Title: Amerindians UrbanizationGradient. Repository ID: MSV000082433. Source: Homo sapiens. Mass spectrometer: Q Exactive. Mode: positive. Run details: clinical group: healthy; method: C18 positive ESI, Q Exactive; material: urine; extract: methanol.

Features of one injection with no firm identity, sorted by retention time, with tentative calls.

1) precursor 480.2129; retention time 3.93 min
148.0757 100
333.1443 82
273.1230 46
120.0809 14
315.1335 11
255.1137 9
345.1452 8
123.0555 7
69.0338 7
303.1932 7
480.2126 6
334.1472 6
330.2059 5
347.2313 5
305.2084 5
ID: Best ion formula, uncertain: C26H30N3O6+. Estimated probability 0.64.
Peaks: m/z 69.0338 C4H5O+; m/z 120.0809 C8H10N+; m/z 123.0555 C6H7N2O+; m/z 148.0757 C9H10NO+; m/z 255.1137 C15H15N2O2+; m/z 273.1230 C15H17N2O3+; m/z 315.1335 C17H19N2O4+ loss of C9H11NO2; m/z 333.1443 C17H21N2O5+ loss of C9H9NO; m/z 345.1452 C18H21N2O5+ loss of C8H9NO; m/z 480.2126 C26H30N3O6+ precursor

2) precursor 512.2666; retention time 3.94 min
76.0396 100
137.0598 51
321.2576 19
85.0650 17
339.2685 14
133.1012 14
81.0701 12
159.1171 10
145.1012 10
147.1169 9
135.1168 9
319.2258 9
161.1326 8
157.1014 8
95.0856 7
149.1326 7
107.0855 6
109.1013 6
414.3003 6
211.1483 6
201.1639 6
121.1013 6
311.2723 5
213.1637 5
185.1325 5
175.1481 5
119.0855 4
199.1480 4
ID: Likely formula C26H41NO7S ([M+H]+, ion C26H42NO7S+). Class: Steroids and steroid derivatives. Estimated probability 0.71.
Structure candidates, most likely first: CC(CCC(=O)NCC(=O)O)C1CCC2C3CC=C4CC(OS(=O)(=O)O)CCC4(C)C3CCC12C as [M+H]+: 0.27; CC(CCC(=O)NCC(=O)O)C1CCC2C3C(O)CC4CC(OS(=O)(=O)O)CCC4(C)C3CCC12C as [M+H-H2O]+: 0.05; something else: 0.68
Peaks: m/z 76.0396 C2H6NO2+; m/z 81.0701 C6H9+; m/z 85.0650 C5H9O+; m/z 95.0856 C7H11+; m/z 107.0855 C8H11+; m/z 109.1013 C8H13+; m/z 119.0855 C9H11+; m/z 121.1013 C9H13+; m/z 133.1012 C10H13+; m/z 135.1168 C10H15+; m/z 137.0598 C8H9O2+; m/z 145.1012 C11H13+; m/z 147.1169 C11H15+; m/z 149.1326 C11H17+; m/z 157.1014 C12H13+; m/z 159.1171 C12H15+; m/z 161.1326 C12H17+; m/z 175.1481 C13H19+; m/z 185.1325 C14H17+; m/z 199.1480 C15H19+; m/z 201.1639 C15H21+; m/z 211.1483 C16H19+; m/z 213.1637 C16H21+; m/z 311.2723 C23H35+; m/z 319.2258 C20H31O3+ loss of C6H11NO4S; m/z 321.2576 C24H33+ loss of C2H9NO7S; m/z 339.2685 C24H35O+ loss of C2H7NO6S; m/z 414.3003 C26H40NO3+ loss of H2O4S

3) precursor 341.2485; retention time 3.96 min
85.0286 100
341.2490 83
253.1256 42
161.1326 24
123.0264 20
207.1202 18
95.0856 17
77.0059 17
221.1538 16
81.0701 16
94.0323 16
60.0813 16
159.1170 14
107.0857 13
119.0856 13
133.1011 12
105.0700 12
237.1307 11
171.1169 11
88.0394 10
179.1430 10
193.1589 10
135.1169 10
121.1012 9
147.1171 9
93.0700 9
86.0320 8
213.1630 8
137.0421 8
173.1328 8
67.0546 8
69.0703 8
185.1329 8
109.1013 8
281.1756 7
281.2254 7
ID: Best ion formula, uncertain: C23H33O2+. Estimated probability 0.74.
Peaks: m/z 67.0546 C5H7+; m/z 69.0703 C5H9+; m/z 81.0701 C6H9+; m/z 85.0286 C4H5O2+; m/z 93.0700 C7H9+; m/z 95.0856 C7H11+; m/z 105.0700 C8H9+; m/z 107.0857 C8H11+; m/z 109.1013 C8H13+; m/z 119.0856 C9H11+; m/z 121.1012 C9H13+; m/z 133.1011 C10H13+; m/z 135.1169 C10H15+; m/z 147.1171 C11H15+ loss of C12H18O2; m/z 159.1170 C12H15+ loss of C11H18O2; m/z 161.1326 C12H17+ loss of C11H16O2; m/z 171.1169 C13H15+ loss of C10H18O2; m/z 173.1328 C13H17+ loss of C10H16O2; m/z 179.1430 C12H19O+ loss of C11H14O; m/z 185.1329 C14H17+ loss of C9H16O2; m/z 193.1589 C13H21O+ loss of C10H12O; m/z 213.1630 C16H21+ loss of C7H12O2; m/z 221.1538 C14H21O2+ loss of C9H12; m/z 281.2254 C21H29+ loss of C2H4O2; m/z 341.2490 C23H33O2+ precursor

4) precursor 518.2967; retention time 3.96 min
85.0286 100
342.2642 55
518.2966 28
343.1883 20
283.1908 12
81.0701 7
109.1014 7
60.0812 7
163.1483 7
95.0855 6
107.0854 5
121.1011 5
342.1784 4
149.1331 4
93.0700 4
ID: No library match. No confident formula. Mass differences fit C6H8O6 to 342.2642. Low-mass fragments fit 163.1483 C12H19+, 121.1011 C9H13+, 109.1014 C8H13+, 107.0854 C8H11+, 95.0855 C7H11+, 85.0286 C4H5O2+, 81.0701 C6H9+, 60.0812 C3H10N+.

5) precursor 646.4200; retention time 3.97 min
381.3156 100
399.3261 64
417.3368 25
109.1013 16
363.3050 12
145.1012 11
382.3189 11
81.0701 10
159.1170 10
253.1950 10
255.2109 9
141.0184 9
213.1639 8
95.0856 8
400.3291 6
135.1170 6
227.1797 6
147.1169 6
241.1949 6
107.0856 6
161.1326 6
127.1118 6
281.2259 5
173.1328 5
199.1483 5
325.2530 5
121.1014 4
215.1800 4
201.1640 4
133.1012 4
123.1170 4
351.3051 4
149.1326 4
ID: Likely formula C33H56O11 ([M+NH4]+, ion C33H60NO11+).

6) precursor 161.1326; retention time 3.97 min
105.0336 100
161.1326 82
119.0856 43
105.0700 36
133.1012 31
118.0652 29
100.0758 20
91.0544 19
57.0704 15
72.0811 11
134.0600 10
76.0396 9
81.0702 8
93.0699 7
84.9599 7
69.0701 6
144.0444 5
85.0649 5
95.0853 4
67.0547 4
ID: Best ion formula, uncertain: C12H17+.

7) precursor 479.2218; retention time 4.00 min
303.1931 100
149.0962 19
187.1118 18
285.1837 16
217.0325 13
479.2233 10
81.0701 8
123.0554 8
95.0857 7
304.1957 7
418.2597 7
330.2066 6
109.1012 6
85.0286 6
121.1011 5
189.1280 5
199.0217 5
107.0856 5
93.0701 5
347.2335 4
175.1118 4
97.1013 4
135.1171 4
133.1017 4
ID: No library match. Ranked ion formulas (unconfirmed): C24H35N2O6S+ 0.10. Low-mass fragments fit 149.0962 C10H13O+, 123.0554 C6H7N2O+, 121.1011 C9H13+, 109.1012 C8H13+, 107.0856 C8H11+, 95.0857 C7H11+, 85.0286 C4H5O2+, 81.0701 C6H9+.

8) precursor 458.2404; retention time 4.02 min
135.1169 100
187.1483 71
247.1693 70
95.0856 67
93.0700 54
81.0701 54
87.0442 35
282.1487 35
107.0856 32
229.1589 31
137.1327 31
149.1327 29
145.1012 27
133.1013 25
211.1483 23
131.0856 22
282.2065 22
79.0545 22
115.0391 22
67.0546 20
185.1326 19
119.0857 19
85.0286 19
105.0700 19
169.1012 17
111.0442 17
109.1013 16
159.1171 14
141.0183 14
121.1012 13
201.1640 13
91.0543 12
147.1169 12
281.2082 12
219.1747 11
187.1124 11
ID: Best ion formula, uncertain: C22H36NO9+. Estimated probability 0.63.
Peaks: m/z 67.0546 C5H7+; m/z 79.0545 C6H7+; m/z 81.0701 C6H9+; m/z 85.0286 C4H5O2+; m/z 87.0442 C4H7O2+; m/z 91.0543 C7H7+; m/z 93.0700 C7H9+; m/z 95.0856 C7H11+; m/z 105.0700 C8H9+; m/z 107.0856 C8H11+; m/z 109.1013 C8H13+; m/z 111.0442 C6H7O2+; m/z 115.0391 C5H7O3+; m/z 119.0857 C9H11+; m/z 121.1012 C9H13+; m/z 131.0856 C10H11+; m/z 133.1013 C10H13+; m/z 135.1169 C10H15+; m/z 137.1327 C10H17+; m/z 141.0183 C6H5O4+; m/z 145.1012 C11H13+; m/z 147.1169 C11H15+; m/z 149.1327 C11H17+; m/z 159.1171 C12H15+; m/z 169.1012 C13H13+; m/z 185.1326 C14H17+; m/z 187.1124 C13H15O+; m/z 187.1483 C14H19+; m/z 201.1640 C15H21+; m/z 211.1483 C16H19+; m/z 219.1747 C15H23O+; m/z 229.1589 C16H21O+; m/z 247.1693 C16H23O2+; m/z 282.2065 C16H28NO3+ loss of C6H8O6

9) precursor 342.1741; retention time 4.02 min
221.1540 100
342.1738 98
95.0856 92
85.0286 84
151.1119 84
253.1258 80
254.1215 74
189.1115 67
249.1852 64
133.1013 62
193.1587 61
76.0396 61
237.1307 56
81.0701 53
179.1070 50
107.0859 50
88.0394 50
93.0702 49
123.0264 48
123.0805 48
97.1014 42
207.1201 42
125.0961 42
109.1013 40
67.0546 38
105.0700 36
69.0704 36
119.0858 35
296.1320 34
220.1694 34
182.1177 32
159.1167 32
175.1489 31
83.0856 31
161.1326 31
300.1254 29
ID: Best ion formula, uncertain: C17H28NO4S+. Estimated probability 0.55.
Peaks: m/z 67.0546 C5H7+; m/z 69.0704 C5H9+; m/z 76.0396 C2H6NO2+; m/z 81.0701 C6H9+; m/z 83.0856 C6H11+; m/z 85.0286 C4H5O2+; m/z 88.0394 C3H6NO2+; m/z 93.0702 C7H9+; m/z 95.0856 C7H11+; m/z 97.1014 C7H13+; m/z 105.0700 C8H9+; m/z 107.0859 C8H11+; m/z 109.1013 C8H13+; m/z 119.0858 C9H11+; m/z 123.0264 C7H7S+; m/z 123.0805 C8H11O+; m/z 125.0961 C8H13O+; m/z 133.1013 C10H13+; m/z 151.1119 C10H15O+ loss of C7H13NO3S; m/z 159.1167 C12H15+ loss of C5H13NO4S; m/z 161.1326 C12H17+ loss of C5H11NO4S; m/z 175.1489 C13H19+ loss of C4H9NO4S; m/z 179.1070 C11H15O2+ loss of C6H13NO2S; m/z 182.1177 C10H16NO2+ loss of C7H12O2S; m/z 189.1115 C9H17O4+ loss of C8H11NS; m/z 193.1587 C13H21O+ loss of C4H7NO3S; m/z 207.1201 C13H19S+ loss of C4H9NO4; m/z 220.1694 C14H22NO+ loss of C3H6O3S; m/z 221.1540 C14H21O2+ loss of C3H7NO2S; m/z 237.1307 C14H21OS+ loss of C3H7NO3; m/z 249.1852 C16H25O2+ loss of CH3NO2S; m/z 253.1258 C14H21O2S+ loss of C3H7NO2; m/z 254.1215 C13H20NO2S+ loss of C4H8O2; m/z 296.1320 C15H22NO3S+ loss of C2H6O; m/z 300.1254 C14H22NO4S+ loss of C3H6; m/z 342.1738 C17H28NO4S+ precursor

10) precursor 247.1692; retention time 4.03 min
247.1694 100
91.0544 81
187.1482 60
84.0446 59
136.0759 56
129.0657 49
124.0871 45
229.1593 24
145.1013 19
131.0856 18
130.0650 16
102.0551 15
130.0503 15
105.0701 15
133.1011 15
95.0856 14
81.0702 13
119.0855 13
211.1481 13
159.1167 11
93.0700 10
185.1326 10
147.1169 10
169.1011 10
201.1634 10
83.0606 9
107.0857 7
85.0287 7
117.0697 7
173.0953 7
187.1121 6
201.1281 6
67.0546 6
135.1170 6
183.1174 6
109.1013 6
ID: Best ion formula, uncertain: C16H23O2+. Estimated probability 0.50.
Peaks: m/z 67.0546 C5H7+ loss of C11H16O2; m/z 81.0702 C6H9+ loss of C10H14O2; m/z 85.0287 C4H5O2+ loss of C12H18; m/z 91.0544 C7H7+ loss of C9H16O2; m/z 93.0700 C7H9+ loss of C9H14O2; m/z 95.0856 C7H11+ loss of C9H12O2; m/z 105.0701 C8H9+ loss of C8H14O2; m/z 107.0857 C8H11+ loss of C8H12O2; m/z 109.1013 C8H13+ loss of C8H10O2; m/z 117.0697 C9H9+ loss of C7H14O2; m/z 119.0855 C9H11+ loss of C7H12O2; m/z 131.0856 C10H11+ loss of C6H12O2; m/z 133.1011 C10H13+ loss of C6H10O2; m/z 135.1170 C10H15+ loss of C6H8O2; m/z 145.1013 C11H13+ loss of C5H10O2; m/z 147.1169 C11H15+ loss of C5H8O2; m/z 159.1167 C12H15+ loss of C4H8O2; m/z 169.1011 C13H13+ loss of C3H10O2; m/z 173.0953 C12H13O+ loss of C4H10O; m/z 183.1174 C14H15+ loss of C2H8O2; m/z 185.1326 C14H17+ loss of C2H6O2; m/z 187.1121 C13H15O+ loss of C3H8O; m/z 187.1482 C14H19+ loss of C2H4O2; m/z 201.1281 C14H17O+ loss of C2H6O; m/z 201.1634 C15H21+ loss of CH2O2; m/z 211.1481 C16H19+ loss of 2 H2O; m/z 229.1593 C16H21O+ loss of H2O; m/z 247.1694 C16H23O2+ precursor

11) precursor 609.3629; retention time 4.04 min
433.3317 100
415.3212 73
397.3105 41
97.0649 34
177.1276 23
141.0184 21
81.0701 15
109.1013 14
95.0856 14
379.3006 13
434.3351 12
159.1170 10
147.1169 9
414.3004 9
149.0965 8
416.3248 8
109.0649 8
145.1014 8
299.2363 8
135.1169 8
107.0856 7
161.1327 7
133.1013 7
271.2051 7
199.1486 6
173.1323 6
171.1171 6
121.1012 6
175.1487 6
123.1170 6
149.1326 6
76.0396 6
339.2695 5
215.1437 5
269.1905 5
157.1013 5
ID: Likely formula C33H52O10 ([M+H]+, ion C33H53O10+). Class: Steroids and steroid derivatives. Estimated probability 0.89.
Peaks: m/z 81.0701 C6H9+; m/z 95.0856 C7H11+; m/z 97.0649 C6H9O+; m/z 107.0856 C8H11+; m/z 109.0649 C7H9O+; m/z 109.1013 C8H13+; m/z 121.1012 C9H13+; m/z 123.1170 C9H15+; m/z 133.1013 C10H13+; m/z 135.1169 C10H15+; m/z 141.0184 C6H5O4+; m/z 145.1014 C11H13+; m/z 147.1169 C11H15+; m/z 149.0965 C10H13O+; m/z 149.1326 C11H17+; m/z 157.1013 C12H13+; m/z 159.1170 C12H15+; m/z 161.1327 C12H17+; m/z 171.1171 C13H15+; m/z 173.1323 C13H17+; m/z 175.1487 C13H19+; m/z 177.1276 C12H17O+; m/z 199.1486 C15H19+; m/z 215.1437 C15H19O+; m/z 269.1905 C19H25O+; m/z 271.2051 C19H27O+; m/z 299.2363 C21H31O+; m/z 339.2695 C24H35O+; m/z 379.3006 C27H39O+; m/z 397.3105 C27H41O2+; m/z 415.3212 C27H43O3+ loss of C6H10O7; m/z 433.3317 C27H45O4+ loss of C6H8O6

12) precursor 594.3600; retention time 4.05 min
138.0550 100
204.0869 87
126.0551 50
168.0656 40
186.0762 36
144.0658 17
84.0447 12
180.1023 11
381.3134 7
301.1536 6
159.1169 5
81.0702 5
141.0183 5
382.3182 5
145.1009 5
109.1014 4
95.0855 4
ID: Tentatively CC(=O)NC1C(OC2C=C3CC(O)CCC3(C)C3CCC4(C)C(C(C)CCC(=O)O)CCC4C23)OC(CO)C(O)C1O or a related isomer (C32H51NO9, [M+H]+). Class: Steroids and steroid derivatives. Estimated probability 0.51.
Structure candidates, most likely first: CC(=O)NC1C(OC2C=C3CC(O)CCC3(C)C3CCC4(C)C(C(C)CCC(=O)O)CCC4C23)OC(CO)C(O)C1O as [M+H]+: 0.34; CC(=O)NC1C(OC2CCC3(C)C(C2)C(O)C(O)C2C4CCC(C(C)CCC(=O)O)C4(C)CCC23)OC(CO)C(O)C1O as [M+H-H2O]+: 0.08; something else: 0.58
Peaks: m/z 81.0702 C6H9+; m/z 84.0447 C4H6NO+; m/z 95.0855 C7H11+; m/z 109.1014 C8H13+; m/z 126.0551 C6H8NO2+; m/z 138.0550 C7H8NO2+; m/z 141.0183 C6H5O4+; m/z 144.0658 C6H10NO3+; m/z 145.1009 C11H13+; m/z 159.1169 C12H15+; m/z 168.0656 C8H10NO3+; m/z 180.1023 C10H14NO2+; m/z 186.0762 C8H12NO4+; m/z 204.0869 C8H14NO5+; m/z 381.3134 C27H41O+

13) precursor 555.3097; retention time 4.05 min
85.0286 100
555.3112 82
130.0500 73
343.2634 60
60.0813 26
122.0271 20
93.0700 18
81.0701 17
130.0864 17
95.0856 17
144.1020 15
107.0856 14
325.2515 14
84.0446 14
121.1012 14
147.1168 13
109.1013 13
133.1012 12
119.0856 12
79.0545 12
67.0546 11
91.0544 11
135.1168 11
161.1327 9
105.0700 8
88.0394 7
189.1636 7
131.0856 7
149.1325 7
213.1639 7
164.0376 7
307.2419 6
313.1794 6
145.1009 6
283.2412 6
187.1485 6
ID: Best ion formula, uncertain: C28H47N2O7S+. Another ion of the same compound would help confirm this. Estimated probability 0.68.
Peaks: m/z 60.0813 C3H10N+; m/z 67.0546 C5H7+; m/z 79.0545 C6H7+; m/z 81.0701 C6H9+; m/z 84.0446 C4H6NO+; m/z 85.0286 C4H5O2+; m/z 88.0394 C3H6NO2+; m/z 91.0544 C7H7+; m/z 93.0700 C7H9+; m/z 95.0856 C7H11+; m/z 105.0700 C8H9+; m/z 107.0856 C8H11+; m/z 109.1013 C8H13+; m/z 119.0856 C9H11+; m/z 121.1012 C9H13+; m/z 122.0271 C3H8NO2S+; m/z 130.0500 C5H8NO3+; m/z 130.0864 C6H12NO2+; m/z 131.0856 C10H11+; m/z 133.1012 C10H13+; m/z 135.1168 C10H15+; m/z 144.1020 C7H14NO2+; m/z 145.1009 C11H13+; m/z 147.1168 C11H15+; m/z 149.1325 C11H17+; m/z 161.1327 C12H17+; m/z 164.0376 C5H10NO3S+; m/z 187.1485 C14H19+; m/z 189.1636 C14H21+; m/z 213.1639 C16H21+; m/z 283.2412 C21H31+; m/z 325.2515 C23H33O+; m/z 343.2634 C23H35O2+; m/z 555.3112 C28H47N2O7S+ precursor

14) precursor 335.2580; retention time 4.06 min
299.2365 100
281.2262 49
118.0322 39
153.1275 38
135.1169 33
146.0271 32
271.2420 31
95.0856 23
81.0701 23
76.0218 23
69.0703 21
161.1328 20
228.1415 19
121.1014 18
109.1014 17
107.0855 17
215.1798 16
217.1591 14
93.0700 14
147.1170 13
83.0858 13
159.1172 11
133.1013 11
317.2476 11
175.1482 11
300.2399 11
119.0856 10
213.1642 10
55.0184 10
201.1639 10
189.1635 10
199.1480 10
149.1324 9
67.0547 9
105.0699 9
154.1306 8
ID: Likely formula C21H34O3 ([M+H]+, ion C21H35O3+). Estimated probability 0.87.
Structure candidates for C21H34O3 [M+H]+, most likely first: CC(=O)C1CCC2C3CC(O)C4CC(O)CCC4(C)C3CCC12C: 0.18; 5alpha-pregnan-3alpha,11beta-diol-20-one, CC(=O)C1CCC2C3CCC4CC(O)CCC4(C)C3C(O)CC12C: 0.09; 3alpha,12alpha-Dihydroxy-5beta-pregnan-20-one, CC(=O)C1CCC2C3CCC4CC(O)CCC4(C)C3CC(O)C12C: 0.08; CC(=O)C1(O)CCC2C3CCC4CC(O)CCC4(C)C3CCC21C: 0.07; something else: 0.58
Peaks: m/z 55.0184 C3H3O+; m/z 67.0547 C5H7+; m/z 69.0703 C5H9+; m/z 81.0701 C6H9+; m/z 83.0858 C6H11+; m/z 93.0700 C7H9+; m/z 95.0856 C7H11+; m/z 105.0699 C8H9+; m/z 107.0855 C8H11+; m/z 109.1014 C8H13+; m/z 119.0856 C9H11+; m/z 121.1014 C9H13+; m/z 133.1013 C10H13+; m/z 135.1169 C10H15+; m/z 147.1170 C11H15+ loss of C10H20O3; m/z 149.1324 C11H17+ loss of C10H18O3; m/z 153.1275 C10H17O+ loss of C11H18O2; m/z 159.1172 C12H15+ loss of C9H20O3; m/z 161.1328 C12H17+ loss of C9H18O3; m/z 175.1482 C13H19+ loss of C8H16O3; m/z 189.1635 C14H21+ loss of C7H14O3; m/z 201.1639 C15H21+ loss of C6H14O3; m/z 215.1798 C16H23+ loss of C5H12O3; m/z 217.1591 C15H21O+ loss of C6H14O2; m/z 271.2420 C20H31+ loss of CH2O2 + H2O; m/z 281.2262 C21H29+ loss of 3 H2O; m/z 299.2365 C21H31O+ loss of 2 H2O; m/z 317.2476 C21H33O2+ loss of H2O

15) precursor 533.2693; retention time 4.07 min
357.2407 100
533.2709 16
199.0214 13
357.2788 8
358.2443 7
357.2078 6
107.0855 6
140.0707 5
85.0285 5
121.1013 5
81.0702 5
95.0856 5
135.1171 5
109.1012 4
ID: Likely formula C27H42O9 ([M+Na]+, ion C27H42NaO9+). Class: Steroids and steroid derivatives. Estimated probability 0.80.
Structure candidates for C27H42O9 [M+Na]+, most likely first: 17alpha-hydroxypregnanolone glucuronide, CC(=O)C1(O)CCC2C3CCC4CC(OC5OC(C(=O)O)C(O)C(O)C5O)CCC4(C)C3CCC21C: 0.08; CC12CCC(O)CC1CCC1C2CCC2(C)C(C(=O)COC3OC(C(=O)O)C(O)C(O)C3O)CCC12: 0.06; something else: 0.86
Peaks: m/z 81.0702 C6H9+; m/z 85.0285 C4H5O2+; m/z 95.0856 C7H11+; m/z 107.0855 C8H11+; m/z 109.1012 C8H13+; m/z 121.1013 C9H13+; m/z 135.1171 C10H15+; m/z 199.0214 C6H8NaO6+; m/z 357.2078 C22H29O4+ loss of C5H13NaO5; m/z 357.2407 C21H34NaO3+ loss of C6H8O6; m/z 357.2788 C24H37O2+ loss of C3H5NaO7; m/z 533.2709 C27H42NaO9+ precursor

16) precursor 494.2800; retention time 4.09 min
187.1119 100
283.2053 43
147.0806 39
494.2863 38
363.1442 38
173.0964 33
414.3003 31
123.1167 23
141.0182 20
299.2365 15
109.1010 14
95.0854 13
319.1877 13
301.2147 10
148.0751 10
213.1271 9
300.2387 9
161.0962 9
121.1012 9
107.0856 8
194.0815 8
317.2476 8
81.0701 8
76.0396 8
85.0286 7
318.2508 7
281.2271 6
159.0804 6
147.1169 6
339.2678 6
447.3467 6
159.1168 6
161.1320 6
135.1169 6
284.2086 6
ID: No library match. No confident formula. Low-mass fragments fit 161.1320 C12H17+, 159.1168 C12H15+, 147.1169 C11H15+, 135.1169 C10H15+, 123.1167 C9H15+, 121.1012 C9H13+, 109.1010 C8H13+, 107.0856 C8H11+, 95.0854 C7H11+, 85.0286 C4H5O2+, 81.0701 C6H9+, 76.0396 C2H6NO2+.
